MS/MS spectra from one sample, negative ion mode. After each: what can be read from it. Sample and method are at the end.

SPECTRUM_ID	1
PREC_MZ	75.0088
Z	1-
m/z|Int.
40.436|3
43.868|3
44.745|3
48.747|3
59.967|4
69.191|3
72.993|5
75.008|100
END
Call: The ion is C2H3O3-. A better scan would help confirm this. Retention time: 2.6 min. Collision energy 35.

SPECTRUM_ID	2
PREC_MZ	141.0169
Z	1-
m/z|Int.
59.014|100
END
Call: Probably not a sample metabolite as such: salt cluster ion, C4H6O4Na-. Retention time: 2.6 min. Collision energy 35.

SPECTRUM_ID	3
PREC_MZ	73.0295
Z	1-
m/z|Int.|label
43.973|3|
44.998|9|CHO2- loss of C2H4
47.154|3|
73.029|100|C3H5O2- precursor
END
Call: The ion is C3H5O2-. Possibly formed in the source. Retention time: 2.7 min. Collision energy 35.

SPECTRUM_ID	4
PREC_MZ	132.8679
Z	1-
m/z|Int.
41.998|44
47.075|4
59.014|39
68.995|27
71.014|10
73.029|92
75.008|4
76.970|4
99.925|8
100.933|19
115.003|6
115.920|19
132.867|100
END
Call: No annotation. Retention time: 2.7 min. Collision energy 35.

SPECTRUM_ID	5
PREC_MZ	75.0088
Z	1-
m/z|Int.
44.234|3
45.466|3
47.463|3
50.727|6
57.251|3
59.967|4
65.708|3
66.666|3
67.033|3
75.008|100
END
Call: The ion is C2H3O3-. A better scan would help confirm this. Retention time: 2.7 min. Collision energy 35.

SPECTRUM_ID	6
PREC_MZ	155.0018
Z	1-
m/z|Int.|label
59.014|100|C2H3O2- loss of CH4O3S
END
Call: Ion formula probably C3H7O5S-. The call may need more than this one scan. Retention time: 2.7 min. Collision energy 35.
Chance of each structure for C3H8O5S [M-H]-: LLQ, O=S(=O)(O)CC(O)CO: 45% | 2,2-dihydroxypropane-1-sulfonic acid, CC(O)(O)CS(=O)(=O)O: 3% | something else: 52%

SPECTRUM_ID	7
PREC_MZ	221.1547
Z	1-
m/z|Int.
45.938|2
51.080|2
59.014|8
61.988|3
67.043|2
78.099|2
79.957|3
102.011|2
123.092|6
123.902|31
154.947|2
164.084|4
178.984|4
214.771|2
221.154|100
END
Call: Ion C14H21O2-, likely [M-H]- of C14H22O2; structure open. Retention time: 2.7 min. Collision energy 35.

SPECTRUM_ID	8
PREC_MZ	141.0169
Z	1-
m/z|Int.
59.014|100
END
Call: Probably not a sample metabolite as such: salt cluster ion, C4H6O4Na-. A better scan would help confirm this. Retention time: 2.7 min. Collision energy 35.

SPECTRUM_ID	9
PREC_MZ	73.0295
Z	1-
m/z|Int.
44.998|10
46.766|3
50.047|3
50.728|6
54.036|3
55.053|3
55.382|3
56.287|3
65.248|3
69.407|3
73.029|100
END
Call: The ion is C3H5O2-. Possibly formed in the source. Retention time: 2.7 min. Collision energy 35.

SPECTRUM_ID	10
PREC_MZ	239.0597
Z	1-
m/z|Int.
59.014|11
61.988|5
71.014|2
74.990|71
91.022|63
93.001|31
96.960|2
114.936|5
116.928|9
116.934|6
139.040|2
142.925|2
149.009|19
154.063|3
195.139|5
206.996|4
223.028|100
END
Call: Mass differences fit C6H10O4 to 93.001. Formula candidates: C8H15O6S- (70% of fragment height). The first would be C8H16O6S as [M-H]-. If C8H15O6S-: assigned ions: 223.028 C7H11O6S-, 149.009 C4H5O6-, 93.001 C2H5O2S-, 91.022 C3H7OS-, 74.990 C2H3OS-, 59.014 C2H3O2-. Retention time: 2.7 min. Collision energy 35.

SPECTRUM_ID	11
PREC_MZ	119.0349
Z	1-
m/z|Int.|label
59.014|100|C2H3O2- loss of C2H4O2
END
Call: The ion is C4H7O4-. This ion alone may not settle the call. The spectrum may be mixed. Retention time: 2.8 min. Collision energy 35.

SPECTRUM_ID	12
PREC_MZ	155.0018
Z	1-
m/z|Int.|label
59.014|100|C2H3O2- loss of CH4O3S
END
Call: Ion formula probably C3H7O5S-. The call may need more than this one scan. Retention time: 2.8 min. Collision energy 35.
Chance of each structure for C3H8O5S [M-H]-: LLQ, O=S(=O)(O)CC(O)CO: 45% | 2,2-dihydroxypropane-1-sulfonic acid, CC(O)(O)CS(=O)(=O)O: 3% | something else: 52%

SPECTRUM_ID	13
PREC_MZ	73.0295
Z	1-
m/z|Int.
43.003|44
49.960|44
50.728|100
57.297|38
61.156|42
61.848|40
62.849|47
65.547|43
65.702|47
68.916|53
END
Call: Ion formula probably C3H5O2-. Possibly formed in the source. Some main peaks are unassigned, so the spectrum may be mixed. Retention time: 2.8 min. Collision energy 35.

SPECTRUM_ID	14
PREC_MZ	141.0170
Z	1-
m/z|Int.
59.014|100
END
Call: Probably not a sample metabolite as such: salt cluster ion, C4H6O4Na-. A better scan would help confirm this. Retention time: 2.8 min. Collision energy 35.

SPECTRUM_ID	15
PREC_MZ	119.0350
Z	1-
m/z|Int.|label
59.014|100|C2H3O2- loss of C2H4O2
END
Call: The ion is C4H7O4-. This ion alone may not settle the call. The spectrum may be mixed. Retention time: 2.8 min. Collision energy 35.

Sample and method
Sample origin: Homo sapiens
Acquired on: Thermo Orbitrap Fusion Lumos Tribrid
Preparation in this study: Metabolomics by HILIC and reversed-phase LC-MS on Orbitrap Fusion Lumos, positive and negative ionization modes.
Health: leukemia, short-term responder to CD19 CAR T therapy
Method: HILIC negative mode
Material: CAR-T cells
Treatment: rapamycin (mTOR inhibitor)
Run details: outcome: Short term responders
Title: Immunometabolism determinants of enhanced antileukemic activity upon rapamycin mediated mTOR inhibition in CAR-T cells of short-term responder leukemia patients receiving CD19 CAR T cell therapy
